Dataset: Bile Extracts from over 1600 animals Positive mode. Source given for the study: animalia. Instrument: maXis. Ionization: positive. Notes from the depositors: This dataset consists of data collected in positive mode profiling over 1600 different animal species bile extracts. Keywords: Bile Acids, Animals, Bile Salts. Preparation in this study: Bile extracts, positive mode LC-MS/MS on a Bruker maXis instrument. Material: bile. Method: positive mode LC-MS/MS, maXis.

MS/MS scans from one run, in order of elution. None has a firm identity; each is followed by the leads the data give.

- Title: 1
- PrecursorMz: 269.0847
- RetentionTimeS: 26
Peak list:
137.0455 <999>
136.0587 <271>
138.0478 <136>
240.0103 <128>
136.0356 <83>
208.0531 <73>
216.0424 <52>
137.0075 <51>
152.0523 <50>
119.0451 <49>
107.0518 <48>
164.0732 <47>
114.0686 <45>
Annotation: Likely Inosine, O=c1nc[nH]c2c1ncn2C1OC(CO)C(O)C1O (C10H12N4O5, [M+H]+). A better scan would help confirm this. Estimated probability 0.77.
Peak assignments: m/z 119.0451 C3H7N2O3+ | m/z 136.0587 C4H10NO4+ | m/z 137.0075 C4HN4O2+ | m/z 137.0455 C5H5N4O+
Possible structures for C10H12N4O5 [M+H]+ (probability): Inosine, O=c1nc[nH]c2c1ncn2C1OC(CO)C(O)C1O: 0.77 | not listed: 0.23

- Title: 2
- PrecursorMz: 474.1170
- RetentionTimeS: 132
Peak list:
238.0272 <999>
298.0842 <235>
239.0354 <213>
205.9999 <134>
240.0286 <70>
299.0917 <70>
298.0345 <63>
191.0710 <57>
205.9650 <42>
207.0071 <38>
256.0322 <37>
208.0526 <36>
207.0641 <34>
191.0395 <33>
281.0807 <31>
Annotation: Precursor loses C6H8O6 to 298.0842. Tentative formulas, best first: C18H24N3O10S+ (score 0.09, explains 100%). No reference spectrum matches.

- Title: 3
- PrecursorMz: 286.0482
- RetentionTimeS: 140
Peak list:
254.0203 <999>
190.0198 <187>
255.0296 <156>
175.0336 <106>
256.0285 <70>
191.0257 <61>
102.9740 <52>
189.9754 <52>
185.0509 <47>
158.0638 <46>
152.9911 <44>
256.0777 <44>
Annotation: Precursor loses CH4O to 254.0203. Tentative formulas, best first: C10H12N3O5S+ (score 0.75, explains 83%). If right, neutral C10H11N3O5S, [M+H]+. Under C10H12N3O5S+: fragments: 254.0203 C9H8N3O4S+, 158.0638 C7H12NOS+. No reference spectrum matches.

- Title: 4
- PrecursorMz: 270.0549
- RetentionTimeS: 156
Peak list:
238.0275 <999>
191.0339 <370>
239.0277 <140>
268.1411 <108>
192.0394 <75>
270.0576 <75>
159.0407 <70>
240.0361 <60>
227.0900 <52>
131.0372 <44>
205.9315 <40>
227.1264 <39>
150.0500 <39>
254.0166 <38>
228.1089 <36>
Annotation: Precursor loses CH4O to 238.0275. Tentative formulas, best first: C10H12N3O4S+ (score 0.27, explains 57%). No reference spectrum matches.

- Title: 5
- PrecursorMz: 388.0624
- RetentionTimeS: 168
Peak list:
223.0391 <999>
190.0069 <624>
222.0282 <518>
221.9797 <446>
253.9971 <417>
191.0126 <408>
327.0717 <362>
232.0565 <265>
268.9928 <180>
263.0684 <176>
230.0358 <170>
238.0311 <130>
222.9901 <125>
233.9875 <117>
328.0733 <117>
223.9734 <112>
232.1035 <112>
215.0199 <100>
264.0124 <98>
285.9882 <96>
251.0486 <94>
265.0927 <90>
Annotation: Tentative formulas, best first: C14H18N3O6S2+ (score 0.22, explains 100%). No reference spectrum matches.

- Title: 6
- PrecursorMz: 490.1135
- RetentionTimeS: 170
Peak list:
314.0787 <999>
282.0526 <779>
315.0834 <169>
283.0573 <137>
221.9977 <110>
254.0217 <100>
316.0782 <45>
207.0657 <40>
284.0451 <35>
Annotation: Tentative composition C18H24N3O11S+. Estimated probability 0.65.
Peak assignments: m/z 314.0787 C12H16N3O5S+

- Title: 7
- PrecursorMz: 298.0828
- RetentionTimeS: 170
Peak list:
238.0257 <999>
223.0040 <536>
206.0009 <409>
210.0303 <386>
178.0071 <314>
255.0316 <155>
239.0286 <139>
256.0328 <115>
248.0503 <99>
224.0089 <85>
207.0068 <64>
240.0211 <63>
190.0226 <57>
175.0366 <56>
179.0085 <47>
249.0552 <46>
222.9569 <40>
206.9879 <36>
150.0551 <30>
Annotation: Likely metal adduct ion. Estimated probability 0.59.

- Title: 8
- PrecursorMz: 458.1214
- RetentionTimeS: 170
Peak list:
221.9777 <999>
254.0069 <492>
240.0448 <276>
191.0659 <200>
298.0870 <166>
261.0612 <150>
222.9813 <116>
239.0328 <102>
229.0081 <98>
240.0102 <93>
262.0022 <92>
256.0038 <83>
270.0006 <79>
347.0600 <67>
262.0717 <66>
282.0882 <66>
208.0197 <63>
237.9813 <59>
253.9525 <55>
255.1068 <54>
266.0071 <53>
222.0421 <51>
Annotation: Tentative formulas, best first: C18H24N3O9S+ (score 0.16, explains 100%). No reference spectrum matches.

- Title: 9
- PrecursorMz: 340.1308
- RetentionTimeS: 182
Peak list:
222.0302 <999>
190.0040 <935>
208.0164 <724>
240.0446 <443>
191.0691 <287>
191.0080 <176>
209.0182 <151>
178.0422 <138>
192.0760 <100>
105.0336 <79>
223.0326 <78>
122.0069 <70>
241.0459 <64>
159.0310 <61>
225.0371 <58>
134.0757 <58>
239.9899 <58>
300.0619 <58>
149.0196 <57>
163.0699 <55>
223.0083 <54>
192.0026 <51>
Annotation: Tentative composition C15H22N3O4S+. Estimated probability 0.52.
Peak assignments: m/z 105.0336 C7H5O+ | m/z 122.0069 C6H4NS+ | m/z 163.0699 C5H11N2O4+ | m/z 178.0422 C8H8N3S+ | m/z 191.0691 C11H11O3+ | m/z 192.0760 C9H10N3O2+ | m/z 208.0164 C8H6N3O2S+ | m/z 222.0302 C9H8N3O2S+ | m/z 225.0371 C14H9OS+

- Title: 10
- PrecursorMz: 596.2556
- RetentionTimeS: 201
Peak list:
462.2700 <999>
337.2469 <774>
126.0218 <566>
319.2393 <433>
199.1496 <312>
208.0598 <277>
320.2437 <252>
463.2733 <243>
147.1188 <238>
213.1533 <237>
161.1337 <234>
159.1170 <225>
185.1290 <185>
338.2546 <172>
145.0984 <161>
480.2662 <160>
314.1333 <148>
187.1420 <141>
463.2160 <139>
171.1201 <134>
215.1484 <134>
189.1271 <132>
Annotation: Tentative composition C26H46NO10S2+. Estimated probability 0.66.
Peak assignments: m/z 126.0218 C2H8NO3S+ | m/z 147.1188 C8H19S+ | m/z 159.1170 C12H15+ | m/z 161.1337 C9H21S+ | m/z 171.1201 C10H19S+ | m/z 189.1271 C13H17O+ | m/z 199.1496 C12H23S+ | m/z 208.0598 C10H10NO4+ | m/z 319.2393 C24H31+ | m/z 337.2469 C24H33O+ | m/z 338.2546 C16H36NO6+
Possible structures for C26H45NO10S2 [M+H]+ (probability): 3-Sulfocholyltaurine, CC(CCC(=O)NCCS(=O)(=O)O)C1CCC2C3C(O)CC4CC(OS(=O)(=O)O)CCC4(C)C3CC(O)C12C: 0.16 | CC(CCC(=O)NCCS(=O)(=O)O)C1CCC2C3C(OS(=O)(=O)O)CC4CC(O)CCC4(C)C3CC(O)C12C: 0.11 | CC(CCC(=O)NCCS(=O)(=O)O)C1CCC2C3C(OS(=O)(=O)O)C(O)C4CC(O)CCC4(C)C3CCC12C: 0.05 | not listed: 0.68

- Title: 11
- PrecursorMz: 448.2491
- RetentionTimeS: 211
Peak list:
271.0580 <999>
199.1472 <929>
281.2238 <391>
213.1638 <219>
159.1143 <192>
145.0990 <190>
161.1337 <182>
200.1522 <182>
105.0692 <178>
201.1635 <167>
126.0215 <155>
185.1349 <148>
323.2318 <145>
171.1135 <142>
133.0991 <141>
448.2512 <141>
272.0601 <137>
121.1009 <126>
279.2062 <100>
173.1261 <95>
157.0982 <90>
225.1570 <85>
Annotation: Tentative composition C25H38NO4S+. Class: Steroids and steroid derivatives. A better scan would help confirm this. Estimated probability 0.82.
Peak assignments: m/z 105.0692 C8H9+ | m/z 121.1009 C9H13+ | m/z 126.0215 C2H8NO3S+ | m/z 133.0991 C10H13+ | m/z 145.0990 C11H13+ | m/z 159.1143 C12H15+ | m/z 161.1337 C9H21S+ | m/z 185.1349 C11H21S+ | m/z 199.1472 C15H19+ | m/z 201.1635 C15H21+ | m/z 279.2062 C21H27+ | m/z 281.2238 C21H29+ | m/z 323.2318 C23H31O+ | m/z 448.2512 C25H38NO4S+ precursor

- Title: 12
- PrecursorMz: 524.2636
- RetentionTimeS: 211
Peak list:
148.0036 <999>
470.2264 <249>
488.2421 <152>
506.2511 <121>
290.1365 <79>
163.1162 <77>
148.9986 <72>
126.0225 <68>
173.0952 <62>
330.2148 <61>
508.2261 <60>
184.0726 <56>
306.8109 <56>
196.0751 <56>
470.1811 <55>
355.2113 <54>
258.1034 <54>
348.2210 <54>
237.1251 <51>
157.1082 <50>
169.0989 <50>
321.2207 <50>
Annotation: [M+Na]+ of C25H43NO7S; probably CC(CC(=O)NCCS(=O)(=O)O)C1CCC2C3C(O)CC4CC(O)CCC4(C)C3CC(O)C12C or a near isomer. Class: Steroids and steroid derivatives. Estimated probability 0.78.
Peak assignments: m/z 126.0225 C2H8NO3S+ | m/z 163.1162 C8H19OS+ | m/z 173.0952 C12H13O+ | m/z 348.2210 C17H34NO4S+ | m/z 506.2511 C25H41NNaO6S+ (loss of H2O) | m/z 508.2261 C24H39NNaO7S+ (loss of CH4)
Possible structures for C25H43NO7S [M+Na]+ (probability): CC(CC(=O)NCCS(=O)(=O)O)C1CCC2C3C(O)CC4CC(O)CCC4(C)C3CC(O)C12C: 0.07 | CC(CC(=O)NCCS(=O)(=O)O)C1CCC2C3C(O)C(O)C4CC(O)CCC4(C)C3CCC12C (in silico): 0.05 | CC12CCC(O)CC1CC(O)C1C2CC(O)C2(C)C(CCCC(=O)NCCS(=O)(=O)O)CCC12: 0.03 | not listed: 0.85

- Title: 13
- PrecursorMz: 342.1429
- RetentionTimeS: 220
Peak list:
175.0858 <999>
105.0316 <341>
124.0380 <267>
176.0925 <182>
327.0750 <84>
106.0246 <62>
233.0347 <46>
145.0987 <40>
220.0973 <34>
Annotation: Tentative composition C18H20N3O4+. Estimated probability 0.66.
Peak assignments: m/z 124.0380 C6H6NO2+ | m/z 145.0987 C11H13+ | m/z 175.0858 C10H11N2O+ | m/z 176.0925 C7H14NO4+

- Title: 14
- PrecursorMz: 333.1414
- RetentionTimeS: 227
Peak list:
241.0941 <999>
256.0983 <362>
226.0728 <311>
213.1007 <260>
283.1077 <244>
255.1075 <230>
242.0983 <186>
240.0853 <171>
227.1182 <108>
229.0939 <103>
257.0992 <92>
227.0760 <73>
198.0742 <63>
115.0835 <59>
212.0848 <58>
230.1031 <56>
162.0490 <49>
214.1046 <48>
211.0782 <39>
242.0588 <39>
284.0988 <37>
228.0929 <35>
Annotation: Tentative composition C17H21N2O5+. Another ion of the same compound would help confirm this. Estimated probability 0.69.
Peak assignments: m/z 198.0742 C9H12NO4+ | m/z 213.1007 C13H13N2O+ | m/z 227.1182 C14H15N2O+ | m/z 230.1031 C10H16NO5+ | m/z 240.0853 C11H14NO5+ (loss of C6H7N) | m/z 241.0941 C14H13N2O2+ (loss of C3H8O3) | m/z 256.0983 C15H14NO3+ (loss of C2H7NO2) | m/z 283.1077 C16H15N2O3+ (loss of CH6O2)

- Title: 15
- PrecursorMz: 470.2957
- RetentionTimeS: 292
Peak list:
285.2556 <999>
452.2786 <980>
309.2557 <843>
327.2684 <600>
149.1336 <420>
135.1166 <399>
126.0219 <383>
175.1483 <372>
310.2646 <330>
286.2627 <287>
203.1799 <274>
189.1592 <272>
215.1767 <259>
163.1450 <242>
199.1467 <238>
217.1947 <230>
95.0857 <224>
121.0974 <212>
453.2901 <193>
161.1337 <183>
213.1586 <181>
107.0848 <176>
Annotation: Likely formula C25H43NO5S ([M+H]+, ion C25H44NO5S+). Class: Steroids and steroid derivatives. Estimated probability 0.86.
Peak assignments: m/z 95.0857 C7H11+ | m/z 107.0848 C8H11+ | m/z 126.0219 C2H8NO3S+ | m/z 135.1166 C10H15+ | m/z 149.1336 C11H17+ | m/z 161.1337 C9H21S+ | m/z 175.1483 C13H19+ | m/z 199.1467 C15H19+ | m/z 215.1767 C16H23+ | m/z 217.1947 C16H25+ | m/z 285.2556 C21H33+ | m/z 309.2557 C23H33+ | m/z 452.2786 C25H42NO4S+ (loss of H2O)
Possible structures for C25H43NO5S [M+H]+ (probability): CC(CC(=O)NCCS(=O)(=O)O)C1CCC2C3CCC4CC(O)CCC4(C)C3CCC12C (in silico): 0.17 | CC12CCC3C(C(O)CC4CCCCC43C)C1CCC2CCCC(=O)NCCS(=O)(=O)O: 0.03 | not listed: 0.80

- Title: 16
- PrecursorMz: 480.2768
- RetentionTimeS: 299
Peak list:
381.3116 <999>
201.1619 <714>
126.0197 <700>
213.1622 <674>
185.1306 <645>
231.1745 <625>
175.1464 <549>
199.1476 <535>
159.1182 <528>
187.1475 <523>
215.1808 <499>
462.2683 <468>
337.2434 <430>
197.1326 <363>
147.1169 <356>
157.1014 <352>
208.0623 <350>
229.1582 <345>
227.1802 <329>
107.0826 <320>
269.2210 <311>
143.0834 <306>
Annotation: The ion is C26H42NO5S+. Class: Steroids and steroid derivatives. Estimated probability 1.00.
Peak assignments: m/z 143.0834 C11H11+ | m/z 147.1169 C11H15+ | m/z 157.1014 C12H13+ | m/z 159.1182 C9H19S+ | m/z 175.1464 C13H19+ | m/z 185.1306 C14H17+ | m/z 187.1475 C14H19+ | m/z 199.1476 C15H19+ | m/z 201.1619 C15H21+ | m/z 208.0623 C7H14NO4S+ | m/z 213.1622 C16H21+ | m/z 462.2683 C26H40NO4S+ (loss of H2O)

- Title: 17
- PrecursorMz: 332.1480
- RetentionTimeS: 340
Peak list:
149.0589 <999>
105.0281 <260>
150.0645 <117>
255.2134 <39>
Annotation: Likely Diethylene glycol dibenzoate, O=C(OCCOCCOC(=O)c1ccccc1)c1ccccc1 (C18H18O5, [M+NH4]+). A better scan would help confirm this. Estimated probability 0.73.
Peak assignments: m/z 149.0589 C9H9O2+
Possible structures for C18H18O5 [M+NH4]+ (probability): Diethylene glycol dibenzoate, O=C(OCCOCCOC(=O)c1ccccc1)c1ccccc1: 0.73 | not listed: 0.27

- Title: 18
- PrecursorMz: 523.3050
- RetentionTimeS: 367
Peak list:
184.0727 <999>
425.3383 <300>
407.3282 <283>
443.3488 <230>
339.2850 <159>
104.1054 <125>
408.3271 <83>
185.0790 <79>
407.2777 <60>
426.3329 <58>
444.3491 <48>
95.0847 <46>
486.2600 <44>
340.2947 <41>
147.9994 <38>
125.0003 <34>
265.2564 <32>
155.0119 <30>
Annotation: Precursor loses SO3 to 443.3488. Fragments with one fitting formula: 104.1054 C5H14NO+. Formula: undetermined. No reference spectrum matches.

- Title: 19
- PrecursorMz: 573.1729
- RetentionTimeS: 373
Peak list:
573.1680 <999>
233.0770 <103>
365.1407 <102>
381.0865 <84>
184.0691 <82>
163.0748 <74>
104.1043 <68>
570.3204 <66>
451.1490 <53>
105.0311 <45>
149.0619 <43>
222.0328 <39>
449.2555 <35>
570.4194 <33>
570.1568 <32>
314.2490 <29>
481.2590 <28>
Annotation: Tentative composition C30H30NaO10+. A better scan would help confirm this.

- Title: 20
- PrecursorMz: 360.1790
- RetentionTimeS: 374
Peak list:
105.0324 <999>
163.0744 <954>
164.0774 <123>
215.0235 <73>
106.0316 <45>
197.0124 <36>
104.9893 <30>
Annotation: [M+NH4]+ of C20H22O5; best candidate, uncertain: Di(propylene glycol) dibenzoate, CC(COCC(C)OC(=O)c1ccccc1)OC(=O)c1ccccc1. Class: Benzene and substituted derivatives. Estimated probability 0.62.
Peak assignments: m/z 105.0324 C7H5O+ | m/z 163.0744 C10H11O2+
Possible structures for C20H22O5 [M+NH4]+ (probability): Di(propylene glycol) dibenzoate, CC(COCC(C)OC(=O)c1ccccc1)OC(=O)c1ccccc1: 0.62 | 2-(2-benzoyloxypropoxy)propyl benzoate, CC(COC(=O)c1ccccc1)OCC(C)OC(=O)c1ccccc1: 0.14 | 2-(1-benzoyloxypropan-2-yloxy)propyl benzoate, CC(COC(=O)c1ccccc1)OC(C)COC(=O)c1ccccc1: 0.06 | 3-(3-benzoyloxypropoxy)propyl benzoate, O=C(OCCCOCCCOC(=O)c1ccccc1)c1ccccc1: 0.04 | not listed: 0.14

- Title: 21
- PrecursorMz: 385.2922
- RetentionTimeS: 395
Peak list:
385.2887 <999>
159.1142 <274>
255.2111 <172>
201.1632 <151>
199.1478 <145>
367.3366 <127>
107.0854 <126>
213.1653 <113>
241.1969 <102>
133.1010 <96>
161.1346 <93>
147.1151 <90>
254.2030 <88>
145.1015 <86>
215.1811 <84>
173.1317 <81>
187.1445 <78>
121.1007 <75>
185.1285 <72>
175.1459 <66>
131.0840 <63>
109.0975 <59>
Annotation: Fragments with one fitting formula: 107.0854 C8H11+. Formula: undetermined. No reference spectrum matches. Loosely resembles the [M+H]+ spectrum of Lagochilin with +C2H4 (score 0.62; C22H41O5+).

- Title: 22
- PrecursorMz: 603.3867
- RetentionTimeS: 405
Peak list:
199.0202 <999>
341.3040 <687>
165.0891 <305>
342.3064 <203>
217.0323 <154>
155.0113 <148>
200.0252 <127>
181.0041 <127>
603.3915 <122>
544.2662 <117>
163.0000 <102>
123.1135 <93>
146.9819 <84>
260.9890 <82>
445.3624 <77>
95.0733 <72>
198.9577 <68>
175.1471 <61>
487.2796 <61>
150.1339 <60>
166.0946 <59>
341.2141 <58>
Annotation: Tentative composition C33H56NaO8+. A better scan would help confirm this. Estimated probability 0.70.
Peak assignments: m/z 175.1471 C13H19+ | m/z 199.0202 C6H8NaO6+ | m/z 341.2141 C15H33O8+ | m/z 341.3040 C21H41O3+
